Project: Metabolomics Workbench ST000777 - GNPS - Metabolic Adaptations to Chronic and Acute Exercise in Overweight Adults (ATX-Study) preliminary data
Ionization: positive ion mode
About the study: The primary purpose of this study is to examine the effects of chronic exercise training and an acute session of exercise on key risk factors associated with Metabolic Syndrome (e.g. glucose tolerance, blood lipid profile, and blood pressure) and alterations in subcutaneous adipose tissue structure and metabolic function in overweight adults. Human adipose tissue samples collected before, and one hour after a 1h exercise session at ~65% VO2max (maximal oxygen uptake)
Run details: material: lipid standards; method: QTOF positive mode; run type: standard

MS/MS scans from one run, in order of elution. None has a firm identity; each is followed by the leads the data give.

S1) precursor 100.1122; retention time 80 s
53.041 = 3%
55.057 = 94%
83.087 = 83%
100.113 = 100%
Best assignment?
Composition C6H14N+; not identified further.

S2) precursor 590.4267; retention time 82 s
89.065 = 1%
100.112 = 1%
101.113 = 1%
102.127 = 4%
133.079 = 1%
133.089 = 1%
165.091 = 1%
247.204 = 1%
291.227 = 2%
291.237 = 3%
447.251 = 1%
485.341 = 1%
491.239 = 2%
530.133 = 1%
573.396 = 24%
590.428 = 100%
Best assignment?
[M+NH4]+ of C31H56O9; best candidate, uncertain: CCCCCCCCCc1ccc(OCCOCCOCCOCCOCCOCCOCCOCCO)cc1. A better scan would help confirm this. Confidence 0.55.
Structure candidates for C31H56O9 [M+NH4]+, most likely first: CCCCCCCCCc1ccc(OCCOCCOCCOCCOCCOCCOCCOCCO)cc1 (0.55) | CCCCC(CCCC)c1ccc(OCCOCCOCCOCCOCCOCCOCCOCCO)cc1 (0.03) | none of these (0.42)
Assigned peaks: 573.396 = C31H57O9+ loss of NH3 | 590.428 = C31H60NO9+ precursor

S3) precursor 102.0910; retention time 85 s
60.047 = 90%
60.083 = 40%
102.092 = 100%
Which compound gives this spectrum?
Best ion formula, uncertain: C5H12NO+.

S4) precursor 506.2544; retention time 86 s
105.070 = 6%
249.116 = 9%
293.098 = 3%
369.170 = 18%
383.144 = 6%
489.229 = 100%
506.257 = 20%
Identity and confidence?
Best ion formula, uncertain: C30H36NO6+. Confidence 0.57.
Assigned peaks: 105.070 = C8H9+ | 369.170 = C22H25O5+ | 489.229 = C30H33O6+ loss of NH3 | 506.257 = C30H36NO6+ precursor

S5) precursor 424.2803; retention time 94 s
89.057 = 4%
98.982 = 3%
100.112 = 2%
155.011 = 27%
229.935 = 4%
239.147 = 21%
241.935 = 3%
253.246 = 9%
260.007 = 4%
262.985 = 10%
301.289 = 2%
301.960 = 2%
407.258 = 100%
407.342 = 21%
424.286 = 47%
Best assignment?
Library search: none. Tentative formulas, best first: C20H43NO6P+ (score 0.30, explains 50%).

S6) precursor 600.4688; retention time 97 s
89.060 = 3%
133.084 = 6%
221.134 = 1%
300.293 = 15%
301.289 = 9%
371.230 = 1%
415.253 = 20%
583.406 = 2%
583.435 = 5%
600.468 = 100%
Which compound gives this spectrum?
[M+NH4]+ of C30H62O10; probably Polidocanol, CCCCCCCCCCCCOCCOCCOCCOCCOCCOCCOCCOCCOCCO or a near isomer. Confidence 0.72.
Structure candidates for C30H62O10 [M+NH4]+, most likely first: Polidocanol, CCCCCCCCCCCCOCCOCCOCCOCCOCCOCCOCCOCCOCCO (0.72) | CCCCCCCCCCCCC(O)COCCOCCOCCOCCOCCOCCOCCOCCO (0.04) | none of these (0.24)
Assigned peaks: 89.060 = C4H9O2+ | 301.289 = C22H37+ | 371.230 = C16H35O9+ | 415.253 = C18H39O10+ | 600.468 = C30H66NO10+ precursor

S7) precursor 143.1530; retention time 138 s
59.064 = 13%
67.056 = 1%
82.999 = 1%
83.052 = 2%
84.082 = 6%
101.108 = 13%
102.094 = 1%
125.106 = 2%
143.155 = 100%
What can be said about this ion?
Ion C8H19N2+, likely [M+H]+ of C8H18N2; structure open. Class: Organonitrogen compounds. Confidence 0.86.
Structure candidates for C8H18N2 [M+H]+, most likely first: N,N'-di(propan-2-yl)ethene-1,2-diamine, CC(C)NC=CNC(C)C (0.06) | N,N'-di(propan-2-yl)ethanimidamide, CC(=NC(C)C)NC(C)C (0.06) | none of these (0.88)
Assigned peaks: 84.082 = C5H10N+ loss of C3H9N | 101.108 = C5H13N2+ loss of C3H6 | 143.155 = C8H19N2+ precursor

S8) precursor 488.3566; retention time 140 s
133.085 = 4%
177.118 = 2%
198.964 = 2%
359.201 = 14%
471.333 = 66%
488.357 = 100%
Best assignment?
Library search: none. Tentative formulas, best first: C26H50NO7+ (score 0.74, explains 62%). Top candidate: [M+NH4]+ of C26H46O7. Precursor loses NH3 to 471.333.

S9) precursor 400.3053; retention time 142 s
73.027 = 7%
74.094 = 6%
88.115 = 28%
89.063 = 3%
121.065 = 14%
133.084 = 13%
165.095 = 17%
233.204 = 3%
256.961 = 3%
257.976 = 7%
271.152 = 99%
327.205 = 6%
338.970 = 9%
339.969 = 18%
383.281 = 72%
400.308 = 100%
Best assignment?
[M+NH4]+ of C22H38O5; best candidate, uncertain: Triton X-45(n=4), CC(C)(C)CC(C)(C)c1ccc(OCCOCCOCCOCCO)cc1. Class: Benzene and substituted derivatives. A better scan would help confirm this. Confidence 0.61.
Structure candidates for C22H38O5 [M+NH4]+, most likely first: Triton X-45(n=4), CC(C)(C)CC(C)(C)c1ccc(OCCOCCOCCOCCO)cc1 (0.61) | CCCCCC(C)(C)c1ccc(OCCOCCOCCOCCO)cc1 (0.03) | none of these (0.36)
Assigned peaks: 121.065 = C8H9O+ | 271.152 = C14H23O5+ | 383.281 = C22H39O5+ loss of NH3 | 400.308 = C22H42NO5+ precursor

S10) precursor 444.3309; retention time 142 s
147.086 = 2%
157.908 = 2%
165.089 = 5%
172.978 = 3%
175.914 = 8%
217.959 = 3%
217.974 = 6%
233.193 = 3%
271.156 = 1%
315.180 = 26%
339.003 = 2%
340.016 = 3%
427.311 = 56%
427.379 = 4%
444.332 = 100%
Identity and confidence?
Composition C24H46NO6+; not identified further. A better scan would help confirm this.

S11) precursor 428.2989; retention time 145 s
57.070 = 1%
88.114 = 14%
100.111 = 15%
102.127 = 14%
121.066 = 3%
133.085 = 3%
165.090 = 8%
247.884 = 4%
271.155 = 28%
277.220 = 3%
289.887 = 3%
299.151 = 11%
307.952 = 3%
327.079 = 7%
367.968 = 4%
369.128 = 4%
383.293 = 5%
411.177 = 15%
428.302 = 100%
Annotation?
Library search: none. No formula scored well. Small ions: 121.066 C8H9O+, 102.127 C6H16N+, 100.111 C6H14N+.

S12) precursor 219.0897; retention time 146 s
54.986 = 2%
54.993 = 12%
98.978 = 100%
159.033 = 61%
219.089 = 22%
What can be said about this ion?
Likely metal adduct ion. Confidence 0.71.

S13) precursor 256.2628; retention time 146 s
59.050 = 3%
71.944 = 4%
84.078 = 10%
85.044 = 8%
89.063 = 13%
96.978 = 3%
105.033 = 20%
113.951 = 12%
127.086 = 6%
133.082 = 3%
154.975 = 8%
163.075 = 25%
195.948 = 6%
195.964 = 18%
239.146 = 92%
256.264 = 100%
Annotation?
Best ion formula, uncertain: C16H34NO+. This spectrum alone may not be enough to confirm it. Some main peaks are unassigned, so the spectrum may be mixed.

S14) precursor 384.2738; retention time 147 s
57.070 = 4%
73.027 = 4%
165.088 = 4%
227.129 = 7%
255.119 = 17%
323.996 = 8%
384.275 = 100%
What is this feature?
Composition C21H38NO5+; not identified further. A better scan would help confirm this.

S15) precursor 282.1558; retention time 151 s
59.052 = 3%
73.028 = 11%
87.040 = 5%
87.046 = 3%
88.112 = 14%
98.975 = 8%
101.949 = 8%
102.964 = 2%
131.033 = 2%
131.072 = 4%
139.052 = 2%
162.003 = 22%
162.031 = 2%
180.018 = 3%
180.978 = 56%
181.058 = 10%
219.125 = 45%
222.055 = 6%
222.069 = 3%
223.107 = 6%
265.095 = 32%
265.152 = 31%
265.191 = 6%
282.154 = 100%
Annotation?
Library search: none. No formula scored well. Small ions: 88.112 C5H14N+, 73.028 C3H5O2+.

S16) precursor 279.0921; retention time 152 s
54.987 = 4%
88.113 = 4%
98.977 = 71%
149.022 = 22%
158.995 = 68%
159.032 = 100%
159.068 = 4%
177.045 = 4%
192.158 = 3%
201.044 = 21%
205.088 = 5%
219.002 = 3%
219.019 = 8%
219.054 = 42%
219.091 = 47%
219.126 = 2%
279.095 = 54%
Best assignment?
Likely metal adduct ion. Confidence 0.62.

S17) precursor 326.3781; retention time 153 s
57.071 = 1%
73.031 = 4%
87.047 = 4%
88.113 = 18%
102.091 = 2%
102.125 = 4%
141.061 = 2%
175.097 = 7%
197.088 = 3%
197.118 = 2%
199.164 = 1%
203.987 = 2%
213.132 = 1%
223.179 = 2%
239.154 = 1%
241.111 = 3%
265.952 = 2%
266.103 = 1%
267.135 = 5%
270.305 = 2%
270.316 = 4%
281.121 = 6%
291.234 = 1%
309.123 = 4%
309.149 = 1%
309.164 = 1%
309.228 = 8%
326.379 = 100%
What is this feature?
Best ion formula, uncertain: C22H48N+.

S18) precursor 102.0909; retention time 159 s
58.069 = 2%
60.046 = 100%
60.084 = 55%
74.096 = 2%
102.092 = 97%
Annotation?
Best ion formula, uncertain: C5H12NO+.

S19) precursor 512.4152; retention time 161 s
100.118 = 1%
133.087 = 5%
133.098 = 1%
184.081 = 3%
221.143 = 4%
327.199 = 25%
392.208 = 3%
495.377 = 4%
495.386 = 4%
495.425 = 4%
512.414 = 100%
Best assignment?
Ion C26H58NO8+, likely [M+NH4]+ of C26H54O8; structure open. Class: Organooxygen compounds. A better scan would help confirm this. Confidence 0.88.
Structure candidates for C26H54O8 [M+NH4]+, most likely first: Dodecylheptaglycol, CCCCCCCCCCCCOCCOCCOCCOCCOCCOCCOCCO (0.14) | CCCCCCCCCCC(C)OCCOCCOCCOCCOCCOCCOCCO (in silico) (0.06) | CCCCCCCC(CCCC)OCCOCCOCCOCCOCCOCCOCCO (0.05) | none of these (0.75)
Assigned peaks: 133.087 = C6H13O3+ | 184.081 = C5H14NO6+ | 327.199 = C14H31O8+ | 495.386 = C26H55O8+ loss of NH3 | 512.414 = C26H58NO8+ precursor
